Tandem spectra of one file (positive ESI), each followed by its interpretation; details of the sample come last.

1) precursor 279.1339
53.9605 <0.039>; 70.0659 <0.164> C4H8N+; 114.0550 <0.095> C5H8NO2+; 116.0709 <0.971> C5H10NO2+; 136.0757 <1.000> C8H10NO+; 279.1346 <0.147> precursor
What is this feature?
Likely tyrosyl-proline, NC(Cc1ccc(O)cc1)C(=O)N1CCCC1C(=O)O or a close isomer (C14H18N2O4, [M+H]+). Likely class: Carboxylic acids and derivatives. RT 34 s.
Possible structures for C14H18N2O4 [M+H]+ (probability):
- tyrosyl-proline, NC(Cc1ccc(O)cc1)C(=O)N1CCCC1C(=O)O (79%)
- other (21%)

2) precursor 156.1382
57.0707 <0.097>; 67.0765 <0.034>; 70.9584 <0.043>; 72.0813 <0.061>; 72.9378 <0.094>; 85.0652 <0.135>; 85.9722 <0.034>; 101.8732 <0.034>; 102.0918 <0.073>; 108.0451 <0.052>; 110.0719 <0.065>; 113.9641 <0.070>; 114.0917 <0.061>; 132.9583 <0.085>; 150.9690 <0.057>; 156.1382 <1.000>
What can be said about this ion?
Likely formula C9H17NO ([M+H]+, ion C9H18NO+). RT 36 s.

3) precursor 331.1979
56.0826 <0.036>; 60.9674 <0.035>; 70.0660 <0.052> C4H8N+; 72.0815 <0.616> C4H10N+; 75.0331 <0.038>; 84.0813 <0.129> C5H10N+; 86.0969 <0.450> C5H12N+; 89.0717 <0.053> C3H9N2O+; 91.8890 <0.040>; 110.0720 <0.082> C5H8N3+; 118.0866 <0.094> C5H12NO2+; 127.0869 <0.163> C6H11N2O+; 129.1020 <0.055> C6H13N2O+; 132.1020 <0.149> C6H14NO2+; 141.1022 <0.149> C7H13N2O+; 152.0705 <0.076> C8H10NO2+; 155.0821 <0.061> C7H11N2O2+; 157.1338 <0.116> C8H17N2O+; 169.0969 <0.271> C8H13N2O2+; 186.1237 <1.000> C8H16N3O2+; 200.1038 <0.128> C8H14N3O3+; 214.1188 <0.204> C9H16N3O3+; 286.7706 <0.046>
Which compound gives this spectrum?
Tentatively Asn-Val-Val, CC(C)C(NC(=O)C(NC(=O)C(N)CC(N)=O)C(C)C)C(=O)O or a related isomer (C14H26N4O5, [M+H]+). RT 39 s.
Possible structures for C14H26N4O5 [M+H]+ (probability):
- Asn-Val-Val, CC(C)C(NC(=O)C(NC(=O)C(N)CC(N)=O)C(C)C)C(=O)O (35%)
- Gln-Ala-Leu, CC(C)CC(NC(=O)C(C)NC(=O)C(N)CCC(N)=O)C(=O)O (4%)
- other (61%)

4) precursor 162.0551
63.9076 <0.014>; 71.9491 <0.014>; 84.9604 <0.142>; 102.9708 <0.024>; 115.9701 <0.019>; 116.0499 <0.045> C8H6N+ loss of CH2O2; 129.0040 <0.018>; 134.0120 <0.018>; 134.0603 <0.124> C8H8NO+ loss of CO; 138.9862 <0.018>; 144.0447 <0.088> C9H6NO+ loss of H2O; 162.0550 <1.000> precursor
Annotation?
Best ion formula, uncertain: C9H8NO2+. This spectrum alone may not be enough to confirm it. RT 84 s.

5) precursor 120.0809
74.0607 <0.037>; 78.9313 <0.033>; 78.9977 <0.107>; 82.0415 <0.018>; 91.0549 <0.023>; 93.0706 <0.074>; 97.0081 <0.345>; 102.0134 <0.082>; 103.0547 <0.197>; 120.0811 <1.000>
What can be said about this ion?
Ion formula C8H10N+; adduct and structure open. Possibly formed in the source. RT 142 s.

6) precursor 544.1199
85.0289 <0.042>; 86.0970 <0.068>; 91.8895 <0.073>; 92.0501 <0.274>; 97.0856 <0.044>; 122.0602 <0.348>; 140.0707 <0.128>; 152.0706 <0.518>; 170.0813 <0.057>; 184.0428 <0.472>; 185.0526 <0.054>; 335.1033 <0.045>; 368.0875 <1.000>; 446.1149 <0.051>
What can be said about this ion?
Mass differences fit C6H8O6 to 368.0875. By mass alone: 170.0813 C8H12NO3+, 152.0706 C8H10NO2+, 140.0707 C7H10NO2+, 122.0602 C7H8NO+, 92.0501 C6H6N+, 86.0970 C5H12N+. RT 175 s.

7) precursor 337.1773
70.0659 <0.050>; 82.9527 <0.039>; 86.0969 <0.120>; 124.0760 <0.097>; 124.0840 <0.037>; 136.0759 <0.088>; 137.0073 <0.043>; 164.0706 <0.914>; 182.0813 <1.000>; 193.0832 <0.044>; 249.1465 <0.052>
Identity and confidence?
By mass alone: 136.0759 C8H10NO+, 124.0760 C7H10NO+, 86.0969 C5H12N+. RT 189 s.

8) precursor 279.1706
86.0971 <1.000> C5H12N+; 120.0811 <0.108> C8H10N+; 149.0230 <0.069> C8H5O3+; 166.0865 <0.141> C9H12NO2+; 279.1710 <0.034> precursor
Best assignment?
Likely H-Leu-Phe-OH, CC(C)CC(N)C(=O)NC(Cc1ccccc1)C(=O)O or a close isomer (C15H22N2O3, [M+H]+). Likely class: Carboxylic acids and derivatives. RT 190 s.
Possible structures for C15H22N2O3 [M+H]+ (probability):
- H-Leu-Phe-OH, CC(C)CC(N)C(=O)NC(Cc1ccccc1)C(=O)O (26%)
- H-Ile-Phe, CCC(C)C(N)C(=O)NC(Cc1ccccc1)C(=O)O (6%)
- other (68%)

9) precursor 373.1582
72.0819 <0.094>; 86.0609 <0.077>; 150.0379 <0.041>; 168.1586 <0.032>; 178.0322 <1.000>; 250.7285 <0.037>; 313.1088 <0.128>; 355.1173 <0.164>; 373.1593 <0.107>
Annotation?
Formula candidates: C20H25N2O3S+ 0.39. RT 212 s.

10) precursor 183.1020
67.0550 <0.048> C5H7+; 81.0704 <0.068> C6H9+; 85.0291 <0.032>; 93.0704 <0.044> C7H9+ loss of C3H6O3; 95.0497 <0.042> C6H7O+ loss of C4H8O2; 95.0861 <0.325> C7H11+ loss of C3H4O3; 97.0652 <0.035>; 105.0339 <0.649> C7H5O+ loss of C3H10O2; 109.0650 <0.107> C7H9O+ loss of C3H6O2; 109.1018 <0.126> C8H13+ loss of C2H2O3; 113.0600 <0.085> C6H9O2+ loss of C4H6O; 113.9640 <0.309>; 119.0858 <0.121> C9H11+ loss of CH2O2 + H2O; 121.1018 <0.047> C9H13+ loss of CH2O3; 123.0807 <1.000> C8H11O+ loss of C2H4O2; 123.1172 <0.035>; 125.0600 <0.098> C7H9O2+ loss of C3H6O; 131.9745 <0.095>; 137.0963 <0.245> C9H13O+ loss of CH2O2; 141.9588 <0.079>; 147.0807 <0.073> C10H11O+ loss of 2 H2O; 155.9742 <0.034>; 165.0911 <0.120> C10H13O2+ loss of H2O; 177.9562 <0.031>; 183.1015 <0.143> precursor
Identity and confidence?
Likely formula C10H14O3 ([M+H]+, ion C10H15O3+). RT 240 s.

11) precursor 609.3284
124.0761 <0.103> C7H10NO+; 180.1019 <1.000> C10H14NO2+; 303.1701 <0.404> C17H23N2O3+; 317.1490 <0.051>
What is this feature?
Best ion formula, uncertain: C33H45N4O7+. Likely class: Tetrapyrroles and derivatives. RT 248 s.

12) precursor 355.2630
81.0704 <0.100> C6H9+; 93.0705 <0.072> C7H9+; 95.0861 <0.075> C7H11+; 105.0704 <0.099> C8H9+; 107.0857 <0.133> C8H11+; 109.1016 <0.057> C8H13+; 119.0856 <0.055> C9H11+; 121.1016 <0.066> C9H13+; 131.0853 <0.039> C10H11+; 133.1012 <0.087> C10H13+; 135.1165 <0.061> C10H15+; 143.0860 <0.039> C11H11+; 145.1010 <0.078> C11H13+; 147.1168 <0.087> C11H15+; 159.1161 <0.141> C12H15+; 161.1329 <0.083> C12H17+; 171.1168 <0.051> C13H15+; 173.1327 <0.072> C13H17+; 181.1217 <0.037> C11H17O2+; 185.1324 <0.058> C14H17+; 193.1219 <0.039> C12H17O2+; 213.1628 <0.158>; 227.1799 <0.079> C17H23+; 241.1955 <0.052> C18H25+; 245.1548 <0.040> C16H21O2+; 319.2408 <0.048>; 337.2531 <0.106> C24H33O+ loss of H2O; 355.2632 <1.000> precursor
Which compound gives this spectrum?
Likely formula C24H38O4 ([M+H-2H2O]+, ion C24H35O2+). Likely class: Steroids and steroid derivatives. RT 254 s.
Possible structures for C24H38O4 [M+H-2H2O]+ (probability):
- Apocholic acid, CC(CCC(=O)O)C1CCC2=C3CCC4CC(O)CCC4(C)C3CC(O)C21C (30%)
- 7alpha,12alpha-Dihydroxy-5beta-chol-2-en-24-oic Acid, CC(CCC(=O)O)C1CCC2C3C(O)CC4CC=CCC4(C)C3CC(O)C12C (11%)
- 3a,7k-chenodeoxy-cholic-acid, CC(CCC(=O)O)C1CCC2C3C(=O)CC4CC(O)CCC4(C)C3CCC12C (5%)
- other (54%)

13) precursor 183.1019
67.0549 <0.039>; 81.0705 <0.053> C6H9+; 85.0290 <0.048> C4H5O2+ loss of C6H10O; 95.0495 <0.054> C6H7O+ loss of C4H8O2; 95.0861 <0.326> C7H11+ loss of C3H4O3; 97.0653 <0.038>; 105.0339 <0.944> C7H5O+ loss of C3H10O2; 109.0654 <0.104> C7H9O+ loss of C3H6O2; 109.1015 <0.083> C8H13+ loss of C2H2O3; 113.0600 <0.086> C6H9O2+ loss of C4H6O; 113.9640 <0.198>; 119.0857 <0.092> C9H11+ loss of CH2O2 + H2O; 121.1014 <0.060> C9H13+ loss of CH2O3; 123.0807 <1.000> C8H11O+ loss of C2H4O2; 123.1167 <0.037>; 125.0603 <0.096> C7H9O2+ loss of C3H6O; 125.0966 <0.033>; 127.0755 <0.055> C7H11O2+ loss of C3H4O; 131.9744 <0.084>; 137.0963 <0.221> C9H13O+ loss of CH2O2; 141.9590 <0.035>; 147.0807 <0.053> C10H11O+ loss of 2 H2O; 165.0910 <0.112> C10H13O2+ loss of H2O; 183.1011 <0.101> precursor
Identity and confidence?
Likely formula C10H14O3 ([M+H]+, ion C10H15O3+). RT 297 s.

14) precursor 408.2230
55.0551 <0.122> C4H7+; 57.0342 <0.076> C3H5O+; 59.0500 <0.080> C3H7O+; 69.0706 <0.079> C5H9+; 71.0499 <0.101> C4H7O+; 73.0654 <0.089> C4H9O+; 79.0549 <0.078> C6H7+; 95.0860 <0.205> C7H11+; 97.0654 <0.661> C6H9O+; 99.0444 <0.287> C5H7O2+; 101.0601 <0.236> C5H9O2+; 109.0651 <0.155> C7H9O+; 111.0812 <0.091> C7H11O+; 113.0600 <0.191> C6H9O2+; 115.0759 <0.186> C6H11O2+; 121.1014 <0.097> C9H13+; 123.0807 <0.182> C8H11O+; 125.0598 <0.084> C7H9O2+; 131.0705 <0.142> C6H11O3+; 137.0963 <0.075> C9H13O+; 169.0869 <0.075> C9H13O3+; 188.1239 <0.060>; 213.1639 <0.087> C16H21+; 218.9248 <0.058>; 308.9986 <0.065>; 337.2519 <0.424>; 355.2631 <1.000>; 373.2730 <0.320>
What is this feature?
Likely formula C18H30O9 ([M+NH4]+, ion C18H34NO9+). RT 347 s.

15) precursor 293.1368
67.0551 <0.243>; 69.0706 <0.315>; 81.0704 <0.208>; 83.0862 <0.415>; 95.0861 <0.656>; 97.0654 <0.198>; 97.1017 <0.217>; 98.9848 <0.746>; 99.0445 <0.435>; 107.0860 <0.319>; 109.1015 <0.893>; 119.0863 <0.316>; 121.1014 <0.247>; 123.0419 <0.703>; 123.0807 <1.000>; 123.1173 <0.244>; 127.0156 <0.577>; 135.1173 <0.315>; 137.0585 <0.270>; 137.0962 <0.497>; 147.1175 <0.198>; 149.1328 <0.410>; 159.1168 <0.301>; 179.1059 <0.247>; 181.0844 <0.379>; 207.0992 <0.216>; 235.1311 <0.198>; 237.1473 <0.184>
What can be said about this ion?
By mass alone: 159.1168 C12H15+, 149.1328 C11H17+, 147.1175 C11H15+, 137.0962 C9H13O+, 135.1173 C10H15+, 123.1173 C9H15+, 123.0807 C8H11O+, 121.1014 C9H13+, 109.1015 C8H13+, 107.0860 C8H11+, 99.0445 C5H7O2+, 97.1017 C7H13+, 97.0654 C6H9O+, 95.0861 C7H11+, 83.0862 C6H11+, 81.0704 C6H9+. RT 416 s.

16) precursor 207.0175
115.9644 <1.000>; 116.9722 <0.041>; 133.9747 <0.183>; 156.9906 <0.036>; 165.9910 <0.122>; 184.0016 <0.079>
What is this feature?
Likely inorganic or metal-containing ion. RT 712 s.

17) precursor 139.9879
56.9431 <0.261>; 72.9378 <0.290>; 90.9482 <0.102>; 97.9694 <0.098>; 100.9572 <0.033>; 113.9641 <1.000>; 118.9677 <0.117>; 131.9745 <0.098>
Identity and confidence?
Likely inorganic or metal-containing ion. RT 723 s.

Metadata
Organism or sample type: Homo sapiens
Acquired on: Q Exactive
Preparation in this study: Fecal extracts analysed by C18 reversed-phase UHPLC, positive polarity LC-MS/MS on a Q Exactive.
Sample: material: feces; time: day 05; method: C18 RP-UHPLC, positive LC-MS/MS, Q Exactive
Study: SEED - Hyperbaric Follow-Up Nov 2020
MassIVE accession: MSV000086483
